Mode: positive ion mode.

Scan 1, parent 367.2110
85.0650 (45, C5H9O+), 99.0442 (22, C5H7O2+), 107.0857 (22, C8H11+), 149.0966 (21, C10H13O+), 155.1432 (100, C10H19O+), 156.1465 (16), 167.1072 (17, C10H15O2+), 275.1998 (16, C18H27O2+ loss of C2H4O4), 349.2010 (16, C20H29O5+ loss of H2O), 367.2102 (57, C20H31O6+ precursor)
ID: Ion formula probably C20H31O6+. This scan alone may not settle the call. Confidence 0.79. RT = 234 s

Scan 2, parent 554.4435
83.0858 (36, C6H11+), 89.0599 (49), 95.0856 (33, C7H11+), 97.1013 (39, C7H13+), 99.0442 (65, C5H7O2+), 133.1015 (35), 175.1120 (35, C12H15O+), 193.1226 (40, C12H17O2+), 211.1331 (41, C12H19O3+), 327.2895 (100, C20H39O3+)
ID: Ion C32H60NO6+, likely [M+NH4]+ of C32H56O6; structure open. This scan alone may not settle the call. Confidence 0.82. RT = 348 s

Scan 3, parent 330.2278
93.0700 (13, C7H9+), 95.0857 (14, C7H11+), 121.1012 (14), 127.1117 (19, C8H15O+), 144.0809 (16), 155.1071 (14, C9H15O2+ loss of C8H17NO3), 209.1175 (100), 277.1797 (15, C17H25O3+ loss of 2 H2O + NH3), 295.1901 (59, C17H27O4+ loss of H2O + NH3), 299.0912 (26)
ID: Ion C17H32NO5+, likely [M+NH4]+ of C17H28O5; structure open. Confidence 0.97. RT = 210 s

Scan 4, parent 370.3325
57.0341 (45, C3H5O+), 57.0705 (100, C4H9+), 69.0703 (23, C5H9+), 71.0860 (99, C5H11+), 81.0702 (35, C6H9+), 85.1014 (64, C6H13+), 95.0857 (39, C7H11+), 97.0650 (36, C6H9O+), 109.1013 (29, C8H13+), 335.2947 (30, C22H39O2+ loss of H2O + NH3)
ID: Ion C22H44NO3+, likely [M+NH4]+ of C22H40O3; structure open. Confidence 0.89. RT = 338 s

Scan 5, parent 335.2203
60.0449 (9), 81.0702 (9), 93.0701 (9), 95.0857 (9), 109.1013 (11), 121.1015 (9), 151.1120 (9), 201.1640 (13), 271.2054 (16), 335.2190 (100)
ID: Precursor loses CH2O2 + H2O to 271.2054. Fragments with one fitting formula: 151.1120 C10H15O+, 109.1013 C8H13+, 95.0857 C7H11+, 93.0701 C7H9+, 81.0702 C6H9+, 60.0449 C2H6NO+. No confident formula. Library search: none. RT = 288 s

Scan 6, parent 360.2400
81.0702 (75, C6H9+), 95.0857 (90, C7H11+), 97.1013 (55, C7H13+), 99.0806 (85, C6H11O+), 107.0858 (60, C8H11+), 125.0962 (82), 189.1125 (84, C9H17O4+ loss of C9H17NO2), 209.1176 (100), 227.1275 (61, C12H19O4+ loss of C6H15NO2), 307.1909 (83, C18H27O4+ loss of 2 H2O + NH3)
ID: Ion formula C18H34NO6+; adduct and structure open. Confidence 0.98. RT = 269 s

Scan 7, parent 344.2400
81.0701 (40, C6H9+), 95.0857 (44, C7H11+), 99.0442 (41, C5H7O2+), 107.0857 (44, C8H11+), 123.0807 (43), 191.1071 (49), 209.1177 (54), 273.1852 (44), 291.1954 (100), 309.2051 (72)
ID: Ion formula probably C16H35NNaO5+. This ion alone may not settle the call. Confidence 0.72. RT = 228 s

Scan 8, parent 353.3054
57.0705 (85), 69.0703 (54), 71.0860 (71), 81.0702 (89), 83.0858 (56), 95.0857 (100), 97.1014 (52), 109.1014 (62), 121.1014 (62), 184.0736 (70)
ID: Fragments with one fitting formula: 109.1014 C8H13+, 97.1014 C7H13+, 95.0857 C7H11+, 83.0858 C6H11+, 81.0702 C6H9+, 71.0860 C5H11+, 69.0703 C5H9+, 57.0705 C4H9+. No confident formula. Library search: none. RT = 334 s

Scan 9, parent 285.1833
71.0860 (8, C5H11+), 81.0702 (12, C6H9+), 85.0650 (100, C5H9O+), 95.0857 (13, C7H11+ loss of C12H14O2), 109.1013 (10, C8H13+ loss of C11H12O2), 197.1328 (8, C15H17+ loss of C4H8O2), 224.1198 (9), 225.1279 (87, C16H17O+ loss of C3H8O), 267.1743 (86, C19H23O+ loss of H2O), 285.1840 (12, C19H25O2+ precursor)
ID: Ion formula probably C19H25O2+. Confidence 0.79. RT = 289 s

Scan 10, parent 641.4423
81.0702 (53, C6H9+), 93.0700 (27, C7H9+), 95.0857 (81, C7H11+), 107.0857 (42, C8H11+), 109.1014 (50, C8H13+), 121.1013 (29), 137.1326 (100, C10H17+), 155.1433 (39, C10H19O+), 229.1590 (26, C16H21O+), 435.3268 (33, C30H43O2+)
ID: Ion formula probably C39H61O7+. This ion alone may not settle the call. Confidence 0.88. RT = 329 s

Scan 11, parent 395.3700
57.0705 (38, C4H9+), 71.0859 (39, C5H11+), 81.0702 (82, C6H9+), 95.0857 (56, C7H11+), 109.1014 (38, C8H13+), 133.1013 (49), 145.1014 (70, C11H13+), 147.1171 (44, C11H15+), 159.1172 (63, C12H15+), 395.3681 (100, C29H47+ precursor)
ID: Ion C29H47+, likely [M+H-2H2O]+ of C29H50O2; structure open. Class: Steroids and steroid derivatives. Confidence 0.86. RT = 344 s

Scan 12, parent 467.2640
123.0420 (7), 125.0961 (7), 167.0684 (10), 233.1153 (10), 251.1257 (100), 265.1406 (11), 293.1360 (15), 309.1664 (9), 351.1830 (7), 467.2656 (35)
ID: No confident formula. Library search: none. RT = 217 s

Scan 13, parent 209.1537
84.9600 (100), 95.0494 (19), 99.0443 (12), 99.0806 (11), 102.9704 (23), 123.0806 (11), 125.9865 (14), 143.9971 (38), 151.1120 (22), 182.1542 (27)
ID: Ion formula C13H21O2+; adduct and structure open. This scan alone may not settle the call. Some main peaks are unassigned, so the spectrum may be mixed. RT = 254 s

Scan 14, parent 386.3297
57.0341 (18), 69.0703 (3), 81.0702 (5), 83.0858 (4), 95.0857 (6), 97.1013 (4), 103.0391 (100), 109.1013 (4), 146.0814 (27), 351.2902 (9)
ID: Fragments with one fitting formula: 146.0814 C6H12NO3+, 103.0391 C4H7O3+, 95.0857 C7H11+, 57.0341 C3H5O+. No confident formula. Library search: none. RT = 333 s

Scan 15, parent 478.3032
59.0497 (100, C3H7O+), 83.0494 (15, C5H7O+), 97.1013 (15, C7H13+), 107.0856 (14, C8H11+), 125.0962 (27), 133.1014 (19), 217.1437 (19, C11H21O4+), 227.1278 (26, C12H19O4+), 245.1386 (23, C12H21O5+), 443.2663 (22, C23H39O8+ loss of H2O + NH3)
ID: Ion C23H44NO9+, likely [M+NH4]+ of C23H40O9; structure open. Confidence 0.85. RT = 230 s

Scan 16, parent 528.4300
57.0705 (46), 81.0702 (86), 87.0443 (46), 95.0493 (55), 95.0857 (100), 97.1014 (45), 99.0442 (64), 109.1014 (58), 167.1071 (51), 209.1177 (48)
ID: Fragments with one fitting formula: 109.1014 C8H13+, 99.0442 C5H7O2+, 97.1014 C7H13+, 95.0857 C7H11+, 95.0493 C6H7O+, 87.0443 C4H7O2+, 81.0702 C6H9+, 57.0705 C4H9+. No confident formula. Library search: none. RT = 352 s

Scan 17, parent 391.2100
57.0705 (10, C4H9+), 71.0860 (15, C5H11+), 95.0858 (6, C7H11+), 99.0442 (6, C5H7O2+), 107.0858 (5, C8H11+), 123.0806 (4), 125.0964 (6), 149.0236 (93, C8H5O3+), 167.0343 (9, C8H7O4+), 391.2092 (100, C20H32NaO6+ precursor)
ID: Ion formula probably C20H32NaO6+. Confidence 0.67. RT = 220 s

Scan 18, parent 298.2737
57.0704 (10, C4H9+), 60.0449 (100, C2H6NO+), 67.0547 (20, C5H7+), 81.0701 (10, C6H9+), 95.0857 (10, C7H11+), 145.1013 (18, C11H13+ loss of C7H23NO2), 250.2531 (8, C17H32N+ loss of CH4O2), 278.2477 (8), 280.2633 (70, C18H34NO+ loss of H2O), 298.2739 (15, C18H36NO2+ precursor)
ID: A weak lead: SPB 18:2;O2, C18H35NO2, [M+H]+. Confidence 0.51. RT = 274 s

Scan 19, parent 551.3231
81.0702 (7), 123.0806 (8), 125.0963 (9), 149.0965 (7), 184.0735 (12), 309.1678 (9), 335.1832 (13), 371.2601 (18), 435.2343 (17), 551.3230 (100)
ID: Precursor loses C6H12O6 to 371.2601. Fragments with one fitting formula: 149.0965 C10H13O+, 81.0702 C6H9+. No confident formula. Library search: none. RT = 219 s

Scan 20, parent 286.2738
56.0501 (10, C3H6N+), 67.0547 (6, C5H7+), 69.0703 (7, C5H9+), 81.0702 (8, C6H9+), 83.0858 (7, C6H11+), 95.0857 (9, C7H11+ loss of C10H25NO2), 238.2533 (17, C16H32N+ loss of CH4O2), 250.2531 (12, C17H32N+ loss of 2 H2O), 268.2636 (100, C17H34NO+ loss of H2O), 269.2669 (9)
ID: Ion C17H36NO2+, likely [M+H]+ of C17H35NO2; structure open. Class: Organooxygen compounds. Confidence 0.97. RT = 295 s

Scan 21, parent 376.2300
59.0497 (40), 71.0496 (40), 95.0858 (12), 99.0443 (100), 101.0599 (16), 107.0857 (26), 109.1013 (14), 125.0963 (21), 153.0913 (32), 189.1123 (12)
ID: Candidate ion formulas, none certain: C16H35NNaO7+ (100% of fragment height); C22H34NO2S+ (96% of fragment height). If right, neutral C16H35NO7, [M+Na]+. Assuming C16H35NNaO7+: peaks explained: 189.1123 C9H17O4+, 153.0913 C9H13O2+, 109.1013 C8H13+, 107.0857 C8H11+, 101.0599 C5H9O2+, 99.0443 C5H7O2+, 95.0858 C7H11+, 71.0496 C4H7O+, 59.0497 C3H7O+. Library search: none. RT = 221 s

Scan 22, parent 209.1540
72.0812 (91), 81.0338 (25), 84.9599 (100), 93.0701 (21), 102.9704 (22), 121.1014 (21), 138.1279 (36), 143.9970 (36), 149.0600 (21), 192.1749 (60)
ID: Ion formula probably C13H21O2+. Some main peaks are unassigned, so the spectrum may be mixed. RT = 220 s

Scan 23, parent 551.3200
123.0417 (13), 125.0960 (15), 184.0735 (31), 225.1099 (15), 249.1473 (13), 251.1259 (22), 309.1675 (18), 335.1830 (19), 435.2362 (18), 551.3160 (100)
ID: No confident formula. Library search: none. RT = 230 s

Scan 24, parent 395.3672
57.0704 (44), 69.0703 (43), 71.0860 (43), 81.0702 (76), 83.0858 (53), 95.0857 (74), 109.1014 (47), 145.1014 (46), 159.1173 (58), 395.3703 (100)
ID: Candidate ion formulas, none certain: C29H47+ (100% of fragment height). Assuming C29H47+: fragments: 159.1173 C12H15+, 145.1014 C11H13+, 109.1014 C8H13+, 95.0857 C7H11+, 83.0858 C6H11+, 81.0702 C6H9+, 71.0860 C5H11+, 69.0703 C5H9+, 57.0704 C4H9+. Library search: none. RT = 362 s

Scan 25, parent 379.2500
81.0702 (15, C6H9+), 95.0857 (18, C7H11+), 99.0442 (14, C5H7O2+), 107.0857 (23, C8H11+), 121.1015 (21), 125.0962 (34), 133.1016 (20), 151.1120 (15, C10H15O+), 209.1173 (18, C12H17O3+ loss of C10H18O2), 379.2465 (100, C22H35O5+ precursor)
ID: Ion C22H35O5+, likely [M+H]+ of C22H34O5; structure open. Confidence 0.82. RT = 251 s

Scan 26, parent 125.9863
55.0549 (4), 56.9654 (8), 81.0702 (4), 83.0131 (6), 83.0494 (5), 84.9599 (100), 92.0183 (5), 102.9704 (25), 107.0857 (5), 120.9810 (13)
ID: Reads as calcium adduct ion (CaC3H4NO2+). Confidence 0.65. RT = 235 s

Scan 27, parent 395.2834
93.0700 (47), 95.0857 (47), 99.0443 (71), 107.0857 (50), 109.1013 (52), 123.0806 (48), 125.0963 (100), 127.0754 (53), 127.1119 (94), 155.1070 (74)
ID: Fragments with one fitting formula: 155.1070 C9H15O2+, 127.1119 C8H15O+, 109.1013 C8H13+, 107.0857 C8H11+, 99.0443 C5H7O2+, 95.0857 C7H11+, 93.0700 C7H9+. Candidate ion formulas, none certain: C20H43O5S+ (100% of fragment height). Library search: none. RT = 226 s

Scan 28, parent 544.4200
81.0702 (32, C6H9+), 95.0493 (48, C6H7O+), 95.0857 (29, C7H11+), 97.1013 (47, C7H13+), 125.0963 (48), 189.1123 (42, C9H17O4+), 227.1283 (100, C12H19O4+), 245.1386 (53, C12H21O5+), 339.2900 (46, C21H39O3+), 509.3843 (61, C30H53O6+ loss of H2O + NH3)
ID: Ion formula probably C30H58NO7+. RT = 348 s

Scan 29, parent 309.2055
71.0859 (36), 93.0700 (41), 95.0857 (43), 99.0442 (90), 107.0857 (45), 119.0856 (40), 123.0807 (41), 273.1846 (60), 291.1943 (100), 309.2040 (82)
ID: Precursor loses H2O to 291.1943, 2 H2O to 273.1846. Fragments with one fitting formula: 119.0856 C9H11+, 107.0857 C8H11+, 99.0442 C5H7O2+, 95.0857 C7H11+, 93.0700 C7H9+, 71.0859 C5H11+. No confident formula. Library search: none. RT = 231 s

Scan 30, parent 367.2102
93.0699 (9, C7H9+), 95.0857 (9, C7H11+), 99.0442 (21, C5H7O2+), 101.0599 (14, C5H9O2+), 109.0649 (9, C7H9O+), 123.0805 (10), 165.0912 (10, C10H13O2+), 183.1018 (8, C10H15O3+ loss of C10H16O3), 349.1995 (11), 367.2100 (100, C20H31O6+ precursor)
ID: Ion C20H31O6+, likely [M+H]+ of C20H30O6; structure open. This scan alone may not settle the call. Confidence 0.75. RT = 212 s

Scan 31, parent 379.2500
95.0857 (63, C7H11+), 107.0858 (84, C8H11+), 109.0651 (70, C7H9O+), 125.0963 (100), 145.1013 (66, C11H13+), 151.1121 (67, C10H15O+), 153.0914 (62, C9H13O2+), 209.1173 (68, C12H17O3+ loss of C10H18O2), 361.2380 (60, C22H33O4+ loss of H2O), 379.2482 (64, C22H35O5+ precursor)
ID: Ion C22H35O5+, likely [M+H]+ of C22H34O5; structure open. Confidence 0.75. RT = 238 s

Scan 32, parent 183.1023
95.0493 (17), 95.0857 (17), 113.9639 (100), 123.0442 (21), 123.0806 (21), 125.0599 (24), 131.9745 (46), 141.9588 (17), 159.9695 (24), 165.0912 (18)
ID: Ion C10H15O3+, likely [M+H]+ of C10H14O3; structure open. Some main peaks are unassigned, so the spectrum may be mixed. RT = 259 s

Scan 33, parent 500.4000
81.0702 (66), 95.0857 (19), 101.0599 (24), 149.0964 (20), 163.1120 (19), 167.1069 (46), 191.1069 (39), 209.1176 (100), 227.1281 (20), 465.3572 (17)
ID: Fragments with one fitting formula: 163.1120 C11H15O+, 149.0964 C10H13O+, 101.0599 C5H9O2+, 95.0857 C7H11+, 81.0702 C6H9+. No confident formula. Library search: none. RT = 351 s

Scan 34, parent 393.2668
85.0650 (41, C5H9O+), 95.0857 (41, C7H11+), 99.0442 (66, C5H7O2+), 107.0856 (52, C8H11+), 109.0651 (38, C7H9O+), 125.0963 (75), 127.1120 (38, C8H15O+), 149.0237 (64, C8H5O3+), 149.0966 (42, C10H13O+), 393.2630 (100, C23H37O5+ precursor)
ID: Ion formula probably C23H37O5+. Confidence 0.79. RT = 259 s

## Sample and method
Source: Homo sapiens
Instrument: Q Exactive
Sample metadata: material: vagina; clinical group: healthy; extract: ethanol-water (9:1); method: C18 positive ESI, Q Exactive
Dataset: Amerindians UrbanizationGradient
Keywords: feces, urine, skin, urban
Accession: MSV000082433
